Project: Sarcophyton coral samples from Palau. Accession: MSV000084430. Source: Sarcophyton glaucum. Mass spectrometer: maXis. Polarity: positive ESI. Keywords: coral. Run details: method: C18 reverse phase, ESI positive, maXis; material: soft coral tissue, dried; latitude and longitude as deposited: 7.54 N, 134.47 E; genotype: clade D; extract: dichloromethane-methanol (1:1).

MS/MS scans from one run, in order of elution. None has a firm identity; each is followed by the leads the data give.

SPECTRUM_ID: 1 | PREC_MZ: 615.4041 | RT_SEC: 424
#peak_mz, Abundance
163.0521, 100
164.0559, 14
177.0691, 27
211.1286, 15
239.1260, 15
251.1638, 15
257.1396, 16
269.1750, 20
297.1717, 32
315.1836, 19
Unassigned.

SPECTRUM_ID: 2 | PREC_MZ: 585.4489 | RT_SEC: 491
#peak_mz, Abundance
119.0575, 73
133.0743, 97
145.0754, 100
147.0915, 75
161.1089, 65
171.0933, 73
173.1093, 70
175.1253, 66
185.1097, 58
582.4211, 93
Unknown.

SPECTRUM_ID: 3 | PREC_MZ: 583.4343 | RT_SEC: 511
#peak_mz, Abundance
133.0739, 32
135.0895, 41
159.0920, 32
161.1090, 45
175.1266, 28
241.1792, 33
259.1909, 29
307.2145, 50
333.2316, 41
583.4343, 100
Unassigned.

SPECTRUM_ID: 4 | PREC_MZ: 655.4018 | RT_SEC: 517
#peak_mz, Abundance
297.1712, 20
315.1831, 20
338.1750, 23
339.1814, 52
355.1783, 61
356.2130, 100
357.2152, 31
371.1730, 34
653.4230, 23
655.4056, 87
No confident match or formula.

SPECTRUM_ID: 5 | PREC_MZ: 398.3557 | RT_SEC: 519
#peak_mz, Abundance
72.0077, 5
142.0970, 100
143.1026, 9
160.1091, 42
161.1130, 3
By mass alone: 142.0970 C6H12N3O+, 72.0077 C2H2NO2+.

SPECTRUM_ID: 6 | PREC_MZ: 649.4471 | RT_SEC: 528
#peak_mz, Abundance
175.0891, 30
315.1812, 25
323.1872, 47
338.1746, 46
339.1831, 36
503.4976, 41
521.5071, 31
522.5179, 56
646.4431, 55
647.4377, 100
Unknown.

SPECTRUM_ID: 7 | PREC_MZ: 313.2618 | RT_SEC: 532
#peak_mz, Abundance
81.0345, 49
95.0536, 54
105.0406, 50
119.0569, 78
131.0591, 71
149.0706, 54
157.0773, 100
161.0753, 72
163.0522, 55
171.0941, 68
No confident match or formula.

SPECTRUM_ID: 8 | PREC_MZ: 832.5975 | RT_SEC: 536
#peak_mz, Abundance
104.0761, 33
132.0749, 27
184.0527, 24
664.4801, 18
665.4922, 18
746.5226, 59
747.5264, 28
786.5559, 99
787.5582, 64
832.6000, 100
Mass differences fit C2H6O to 786.5559.
